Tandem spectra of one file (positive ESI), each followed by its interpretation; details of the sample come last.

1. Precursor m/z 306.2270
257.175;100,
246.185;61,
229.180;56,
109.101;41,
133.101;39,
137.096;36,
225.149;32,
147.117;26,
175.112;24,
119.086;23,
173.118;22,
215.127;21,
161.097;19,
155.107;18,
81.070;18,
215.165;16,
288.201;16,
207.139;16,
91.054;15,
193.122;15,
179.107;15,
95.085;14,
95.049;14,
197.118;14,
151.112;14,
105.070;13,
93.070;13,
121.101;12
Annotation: Ion formula probably C15H32NO5+. Another ion of the same compound would help confirm this. (p = 0.79). RT 609 s.
Fragment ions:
  m/z 81.070 C6H9+
  m/z 91.054 C7H7+
  m/z 93.070 C7H9+
  m/z 95.049 C6H7O+
  m/z 95.085 C7H11+
  m/z 105.070 C8H9+
  m/z 109.101 C8H13+
  m/z 119.086 C9H11+
  m/z 121.101 C9H13+
  m/z 133.101 C10H13+
  m/z 137.096 C9H13O+
  m/z 147.117 C11H15+
  m/z 151.112 C10H15O+
  m/z 155.107 C9H15O2+
  m/z 161.097 C11H13O+
  m/z 173.118 C9H17O3+
  m/z 175.112 C12H15O+
  m/z 193.122 C12H17O2+
  m/z 207.139 C13H19O2+ (C2H13NO3 lost)
  m/z 215.165 C12H23O3+ (C3H9NO2 lost)
  m/z 225.149 C13H21O3+ (C2H11NO2 lost)
  m/z 229.180 C13H25O3+ (C2H7NO2 lost)
  m/z 257.175 C14H25O4+ (CH7NO lost)

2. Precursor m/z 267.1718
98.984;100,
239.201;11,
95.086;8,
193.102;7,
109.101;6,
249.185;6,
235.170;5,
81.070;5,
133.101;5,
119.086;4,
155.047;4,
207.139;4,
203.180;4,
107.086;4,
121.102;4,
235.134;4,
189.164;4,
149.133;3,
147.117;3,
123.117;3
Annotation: Likely Tributyl phosphate, CCCCOP(=O)(OCCCC)OCCCC (C12H27O4P, [M+H]+). Class: Organic phosphoric acids and derivatives. (p = 0.76). RT 612 s.
Candidates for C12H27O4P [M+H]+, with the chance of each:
  Tributyl phosphate, CCCCOP(=O)(OCCCC)OCCCC 0.76
  something else 0.24
Fragment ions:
  m/z 81.070 C6H9+
  m/z 95.086 C7H11+
  m/z 98.984 H4O4P+
  m/z 109.101 C8H13+
  m/z 119.086 C9H11+
  m/z 133.101 C10H13+
  m/z 155.047 C4H12O4P+

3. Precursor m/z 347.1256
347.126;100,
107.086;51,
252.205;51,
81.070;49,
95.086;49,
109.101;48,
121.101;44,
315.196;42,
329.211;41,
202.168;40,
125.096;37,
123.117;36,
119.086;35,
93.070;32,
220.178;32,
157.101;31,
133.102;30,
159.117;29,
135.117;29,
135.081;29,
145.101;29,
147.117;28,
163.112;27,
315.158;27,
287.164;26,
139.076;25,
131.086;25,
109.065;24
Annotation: Ion formula probably C17H24KO5+. This scan alone may not settle the call. (p = 0.73). RT 615 s.
Fragment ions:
  m/z 81.070 C6H9+
  m/z 93.070 C7H9+
  m/z 95.086 C7H11+
  m/z 107.086 C8H11+
  m/z 109.065 C7H9O+
  m/z 109.101 C8H13+
  m/z 119.086 C9H11+
  m/z 121.101 C9H13+
  m/z 123.117 C9H15+
  m/z 125.096 C8H13O+
  m/z 131.086 C10H11+
  m/z 133.102 C10H13+
  m/z 135.081 C9H11O+
  m/z 135.117 C10H15+
  m/z 139.076 C8H11O2+
  m/z 145.101 C11H13+
  m/z 147.117 C11H15+
  m/z 157.101 C12H13+
  m/z 159.117 C12H15+
  m/z 163.112 C11H15O+
  m/z 347.126 C17H24KO5+ precursor

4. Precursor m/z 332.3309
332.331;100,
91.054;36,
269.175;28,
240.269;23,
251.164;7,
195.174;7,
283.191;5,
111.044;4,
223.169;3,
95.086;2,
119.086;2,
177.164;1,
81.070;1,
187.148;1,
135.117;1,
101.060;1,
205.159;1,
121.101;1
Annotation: Likely Benzyl-dimethyl-tetradecylammonium, CCCCCCCCCCCCCC[N+](C)(C)Cc1ccccc1 or a close isomer (C23H42N, [M]+). (p = 0.87). RT 617 s.
Candidates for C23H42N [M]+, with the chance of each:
  Benzyl-dimethyl-tetradecylammonium, CCCCCCCCCCCCCC[N+](C)(C)Cc1ccccc1 0.18
  something else 0.82
Fragment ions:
  m/z 91.054 C7H7+
  m/z 95.086 C7H11+
  m/z 119.086 C9H11+
  m/z 240.269 C16H34N+ (C7H8 lost)
  m/z 332.331 C23H42N+ precursor

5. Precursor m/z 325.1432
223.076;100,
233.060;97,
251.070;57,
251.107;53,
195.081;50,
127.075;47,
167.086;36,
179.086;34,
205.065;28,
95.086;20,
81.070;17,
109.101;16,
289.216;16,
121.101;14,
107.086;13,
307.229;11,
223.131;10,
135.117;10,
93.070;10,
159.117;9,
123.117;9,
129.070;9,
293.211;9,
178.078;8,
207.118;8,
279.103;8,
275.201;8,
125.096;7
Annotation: Likely formula C20H20O4 ([M+H]+, ion C20H21O4+). (p = 0.87). RT 619 s.
Fragment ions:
  m/z 81.070 C6H9+
  m/z 93.070 C7H9+
  m/z 95.086 C7H11+
  m/z 107.086 C8H11+
  m/z 109.101 C8H13+
  m/z 121.101 C9H13+
  m/z 123.117 C9H15+
  m/z 125.096 C8H13O+
  m/z 127.075 C7H11O2+
  m/z 129.070 C10H9+
  m/z 135.117 C10H15+
  m/z 159.117 C12H15+
  m/z 167.086 C13H11+
  m/z 179.086 C14H11+
  m/z 195.081 C14H11O+
  m/z 205.065 C15H9O+
  m/z 207.118 C16H15+
  m/z 223.076 C15H11O2+
  m/z 251.070 C16H11O3+ (C4H10O lost)
  m/z 251.107 C17H15O2+ (C3H6O2 lost)
  m/z 279.103 C18H15O3+ (C2H6O lost)

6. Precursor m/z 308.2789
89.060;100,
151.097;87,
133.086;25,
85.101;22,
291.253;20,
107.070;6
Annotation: [M+NH4]+ of C16H34O4; a weak lead is 2-[2-(2-decoxyethoxy)ethoxy]ethanol, CCCCCCCCCCOCCOCCOCCO or something close to it. Class: Organooxygen compounds. (p = 0.56). RT 620 s.
Candidates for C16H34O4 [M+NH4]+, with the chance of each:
  2-[2-(2-decoxyethoxy)ethoxy]ethanol, CCCCCCCCCCOCCOCCOCCO 0.56
  2-[2-[2-(8-methylnonoxy)ethoxy]ethoxy]ethanol, CC(C)CCCCCCCOCCOCCOCCO 0.11
  something else 0.33
Fragment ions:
  m/z 85.101 C6H13+
  m/z 107.070 C4H11O3+
  m/z 151.097 C6H15O4+
  m/z 291.253 C16H35O4+ (NH3 lost)

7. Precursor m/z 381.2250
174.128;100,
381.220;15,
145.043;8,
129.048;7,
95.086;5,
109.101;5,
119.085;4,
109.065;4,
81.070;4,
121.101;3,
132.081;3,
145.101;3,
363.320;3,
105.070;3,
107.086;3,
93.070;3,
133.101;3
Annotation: Ion formula C19H34NaO6+; adduct and structure open. Another ion of the same compound would help confirm this. Much of the strong signal is not assigned to this ion. RT 620 s.

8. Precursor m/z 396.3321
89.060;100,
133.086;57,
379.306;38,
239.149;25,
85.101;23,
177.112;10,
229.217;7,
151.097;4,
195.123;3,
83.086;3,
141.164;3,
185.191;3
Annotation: [M+NH4]+ of C20H42O6; a weak lead is 2-[2-[2-[2-(2-decoxyethoxy)ethoxy]ethoxy]ethoxy]ethanol, CCCCCCCCCCOCCOCCOCCOCCOCCO or something close to it. Class: Organooxygen compounds. (p = 0.51). RT 620 s.
Candidates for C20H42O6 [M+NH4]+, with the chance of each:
  2-[2-[2-[2-(2-decoxyethoxy)ethoxy]ethoxy]ethoxy]ethanol, CCCCCCCCCCOCCOCCOCCOCCOCCO 0.51
  CCCCC(C)CCCCOCCOCCOCCOCCOCCO 0.06
  CCCCCCC(C)CCOCCOCCOCCOCCOCCO 0.05
  CC(C)CCCCCCCOCCOCCOCCOCCOCCO 0.04
  CCCCCC(C)CCCOCCOCCOCCOCCOCCO 0.04
  something else 0.30
Fragment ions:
  m/z 85.101 C6H13+
  m/z 89.060 C4H9O2+
  m/z 133.086 C6H13O3+
  m/z 151.097 C6H15O4+
  m/z 177.112 C8H17O4+
  m/z 239.149 C10H23O6+
  m/z 379.306 C20H43O6+ (NH3 lost)

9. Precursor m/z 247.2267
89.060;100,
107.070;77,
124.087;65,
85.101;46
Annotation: [M+H]+ of C14H30O3; a weak lead is 2-(2-decoxyethoxy)ethanol, CCCCCCCCCCOCCOCCO or something close to it. (p = 0.61). RT 622 s.
Candidates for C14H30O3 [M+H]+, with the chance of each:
  2-(2-decoxyethoxy)ethanol, CCCCCCCCCCOCCOCCO 0.61
  2-[2-(8-methylnonoxy)ethoxy]ethanol, CC(C)CCCCCCCOCCOCCO 0.05
  something else 0.34
Fragment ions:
  m/z 85.101 C6H13+
  m/z 107.070 C4H11O3+

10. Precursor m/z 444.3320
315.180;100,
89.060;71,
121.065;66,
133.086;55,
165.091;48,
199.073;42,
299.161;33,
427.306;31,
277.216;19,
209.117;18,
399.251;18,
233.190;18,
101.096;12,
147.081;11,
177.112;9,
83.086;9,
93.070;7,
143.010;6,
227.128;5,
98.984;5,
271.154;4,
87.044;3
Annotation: [M+NH4]+ of C24H42O6; a weak lead is CC(C)(C)CC(C)(C)c1ccc(OCCOCCOCCOCCOCCO)cc1 or something close to it. Class: Benzene and substituted derivatives. (p = 0.52). RT 624 s.
Candidates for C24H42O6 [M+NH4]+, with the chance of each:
  CC(C)(C)CC(C)(C)c1ccc(OCCOCCOCCOCCOCCO)cc1 0.35
  something else 0.65
Fragment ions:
  m/z 83.086 C6H11+
  m/z 93.070 C7H9+
  m/z 101.096 C6H13O+
  m/z 121.065 C8H9O+
  m/z 147.081 C10H11O+
  m/z 165.091 C10H13O2+
  m/z 209.117 C12H17O3+
  m/z 227.128 C12H19O4+
  m/z 233.190 C16H25O+
  m/z 315.180 C16H27O6+
  m/z 427.306 C24H43O6+ (NH3 lost)

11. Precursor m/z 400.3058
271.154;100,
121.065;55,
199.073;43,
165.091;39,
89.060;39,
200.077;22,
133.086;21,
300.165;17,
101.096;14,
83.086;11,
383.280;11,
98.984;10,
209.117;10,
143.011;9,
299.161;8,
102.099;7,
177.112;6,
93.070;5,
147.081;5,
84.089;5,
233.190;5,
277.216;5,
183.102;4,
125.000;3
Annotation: [M+NH4]+ of C22H38O5; a weak lead is Triton X-45(n=4), CC(C)(C)CC(C)(C)c1ccc(OCCOCCOCCOCCO)cc1 or something close to it. (p = 0.51). RT 624 s.
Candidates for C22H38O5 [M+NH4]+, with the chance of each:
  Triton X-45(n=4), CC(C)(C)CC(C)(C)c1ccc(OCCOCCOCCOCCO)cc1 0.35
  something else 0.65
Fragment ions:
  m/z 83.086 C6H11+
  m/z 93.070 C7H9+
  m/z 101.096 C6H13O+
  m/z 121.065 C8H9O+
  m/z 147.081 C10H11O+
  m/z 165.091 C10H13O2+
  m/z 209.117 C12H17O3+
  m/z 271.154 C14H23O5+
  m/z 383.280 C22H39O5+ (NH3 lost)

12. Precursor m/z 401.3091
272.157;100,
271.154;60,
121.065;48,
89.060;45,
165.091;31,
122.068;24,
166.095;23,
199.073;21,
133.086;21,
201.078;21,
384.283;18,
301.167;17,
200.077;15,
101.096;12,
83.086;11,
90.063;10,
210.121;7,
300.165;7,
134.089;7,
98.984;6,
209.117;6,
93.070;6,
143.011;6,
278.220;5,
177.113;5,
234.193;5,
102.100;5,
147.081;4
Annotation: Losses from the precursor: NH3 to 384.283. Low-mass fragments fit 133.086 C6H13O3+, 121.065 C8H9O+, 101.096 C6H13O+, 93.070 C7H9+, 89.060 C4H9O2+, 83.086 C6H11+. Often a marker: 133.086 (polyethylene glycol unit), 89.060 (polyethylene glycol unit); isomers are possible. RT 625 s.

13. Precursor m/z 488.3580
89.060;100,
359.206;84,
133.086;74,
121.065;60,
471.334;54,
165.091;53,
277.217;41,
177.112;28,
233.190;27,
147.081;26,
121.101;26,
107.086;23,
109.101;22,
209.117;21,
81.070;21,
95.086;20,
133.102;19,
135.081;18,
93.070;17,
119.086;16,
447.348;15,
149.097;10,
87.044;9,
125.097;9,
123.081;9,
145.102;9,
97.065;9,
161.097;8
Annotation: Tentatively CC(C)(C)CC(C)(C)c1ccc(OCCOCCOCCOCCOCCOCCO)cc1 (C26H46O7, [M+NH4]+). Class: Benzene and substituted derivatives. (p = 0.51). RT 626 s.
Candidates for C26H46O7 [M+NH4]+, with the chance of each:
  CC(C)(C)CC(C)(C)c1ccc(OCCOCCOCCOCCOCCOCCO)cc1 0.51
  something else 0.49
Fragment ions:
  m/z 81.070 C6H9+
  m/z 87.044 C4H7O2+
  m/z 93.070 C7H9+
  m/z 95.086 C7H11+
  m/z 97.065 C6H9O+
  m/z 107.086 C8H11+
  m/z 109.101 C8H13+
  m/z 119.086 C9H11+
  m/z 121.065 C8H9O+
  m/z 121.101 C9H13+
  m/z 123.081 C8H11O+
  m/z 125.097 C8H13O+
  m/z 133.102 C10H13+
  m/z 135.081 C9H11O+
  m/z 145.102 C11H13+
  m/z 147.081 C10H11O+
  m/z 149.097 C10H13O+
  m/z 161.097 C11H13O+
  m/z 165.091 C10H13O2+
  m/z 209.117 C12H17O3+
  m/z 233.190 C16H25O+
  m/z 359.206 C18H31O7+
  m/z 471.334 C26H47O7+ (NH3 lost)

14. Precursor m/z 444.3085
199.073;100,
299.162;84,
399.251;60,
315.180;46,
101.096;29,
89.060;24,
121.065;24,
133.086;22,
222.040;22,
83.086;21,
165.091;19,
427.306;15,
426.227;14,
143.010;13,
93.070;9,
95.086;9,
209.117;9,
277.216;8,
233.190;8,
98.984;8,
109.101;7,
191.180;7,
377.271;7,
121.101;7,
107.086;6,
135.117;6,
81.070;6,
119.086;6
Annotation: Ion formula probably C20H47NO7P+. This scan alone may not settle the call. (p = 0.82). RT 626 s.
Fragment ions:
  m/z 81.070 C6H9+
  m/z 83.086 C6H11+
  m/z 89.060 C4H9O2+
  m/z 93.070 C7H9+
  m/z 95.086 C7H11+
  m/z 98.984 H4O4P+
  m/z 101.096 C6H13O+
  m/z 107.086 C8H11+
  m/z 109.101 C8H13+
  m/z 119.086 C9H11+
  m/z 121.065 C8H9O+
  m/z 121.101 C9H13+
  m/z 133.086 C6H13O3+
  m/z 135.117 C10H15+
  m/z 143.010 C2H8O5P+
  m/z 165.091 C10H13O2+
  m/z 191.180 C14H23+
  m/z 199.073 C6H16O5P+
  m/z 209.117 C12H17O3+
  m/z 233.190 C16H25O+
  m/z 277.216 C18H29O2+
  m/z 299.162 C12H28O6P+
  m/z 399.251 C18H40O7P+ (C2H7N lost)

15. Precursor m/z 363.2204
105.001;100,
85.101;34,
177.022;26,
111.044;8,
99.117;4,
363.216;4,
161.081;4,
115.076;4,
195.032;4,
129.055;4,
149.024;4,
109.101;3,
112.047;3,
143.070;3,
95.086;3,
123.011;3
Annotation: Likely formula C18H34O5S ([M+H]+, ion C18H35O5S+). (p = 0.85). RT 627 s.
Fragment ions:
  m/z 85.101 C6H13+
  m/z 99.117 C7H15+
  m/z 105.001 C3H5O2S+
  m/z 111.044 C6H7O2+
  m/z 177.022 C6H9O4S+

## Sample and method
Source given for the study: environmental samples
Instrument: Q-Exactive
Preparation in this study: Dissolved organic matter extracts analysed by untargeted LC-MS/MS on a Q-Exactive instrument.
Method: Q-Exactive LC-MS/MS
Material: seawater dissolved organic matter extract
Dataset: DOM Scripps Pier - 02162016
Repository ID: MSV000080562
